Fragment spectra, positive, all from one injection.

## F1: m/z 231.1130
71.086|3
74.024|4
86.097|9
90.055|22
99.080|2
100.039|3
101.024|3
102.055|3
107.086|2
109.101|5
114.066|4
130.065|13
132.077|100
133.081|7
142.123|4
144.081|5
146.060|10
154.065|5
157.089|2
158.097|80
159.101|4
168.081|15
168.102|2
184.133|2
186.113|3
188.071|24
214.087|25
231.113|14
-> Composition C13H15N2O2+; not identified further. Confidence 1.00. It comes off at 121 s.
Peak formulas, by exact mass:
  74.024 C2H4NO2+
  90.055 C3H8NO2+
  130.065 C9H8N+
  144.081 C10H10N+
  146.060 C9H8NO+
  154.065 C11H8N+
  158.097 C11H12N+
  168.081 C12H10N+
  188.071 C11H10NO2+
  214.087 C13H12NO2+
  231.113 precursor

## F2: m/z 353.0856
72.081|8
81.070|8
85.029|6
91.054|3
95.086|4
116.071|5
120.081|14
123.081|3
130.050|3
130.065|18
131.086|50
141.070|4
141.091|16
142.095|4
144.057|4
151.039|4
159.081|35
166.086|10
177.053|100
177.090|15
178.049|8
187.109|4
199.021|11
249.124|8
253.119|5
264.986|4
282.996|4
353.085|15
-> Tentative composition C12H21N2O6S2+. The call may need more than this one scan. Confidence 0.57. It comes off at 110 s.
Peak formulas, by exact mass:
  72.081 C4H10N+
  81.070 C6H9+
  85.029 C4H5O2+
  116.071 C5H10NO2+
  120.081 C8H10N+
  130.065 C9H8N+
  131.086 C10H11+
  141.091 C8H13O2+
  159.081 C11H11O+
  166.086 C9H12NO2+
  199.021 C4H11N2O3S2+
  253.119 C12H17N2O4+
  353.085 precursor

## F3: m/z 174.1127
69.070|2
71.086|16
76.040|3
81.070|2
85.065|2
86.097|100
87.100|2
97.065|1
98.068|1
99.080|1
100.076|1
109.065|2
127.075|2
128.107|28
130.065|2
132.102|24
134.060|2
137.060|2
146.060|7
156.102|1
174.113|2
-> Tentatively N-acetyl-l-leucine, CC(=O)NC(CC(C)C)C(=O)O or a related isomer (C8H15NO3, [M+H]+). Likely class: Carboxylic acids and derivatives. Confidence 0.62. It comes off at 120 s.
Peak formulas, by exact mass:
  71.086 C5H11+
  86.097 C5H12N+
  128.107 C7H14NO+
  132.102 C6H14NO2+
  174.113 precursor
Ranked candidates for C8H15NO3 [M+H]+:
  N-acetyl-l-leucine, CC(=O)NC(CC(C)C)C(=O)O (62%)
  N-Acetyl-allo-isoleucine, CCC(C)C(NC(C)=O)C(=O)O (6%)
  N-acetyl-d-norleucine, CCCCC(NC(C)=O)C(=O)O (6%)
  not listed (26%)

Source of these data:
Species: Homo sapiens
Mass spectrometer: Q Exactive
Preparation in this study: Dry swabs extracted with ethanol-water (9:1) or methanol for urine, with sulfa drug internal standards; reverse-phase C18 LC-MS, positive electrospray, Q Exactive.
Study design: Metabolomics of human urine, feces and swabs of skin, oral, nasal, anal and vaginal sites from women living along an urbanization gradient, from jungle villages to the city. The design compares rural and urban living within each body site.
This injection: extract: methanol; clinical group: healthy; method: C18 positive ESI, Q Exactive; material: urine
Dataset: Amerindians UrbanizationGradient
Keywords: feces, urine, skin, urban
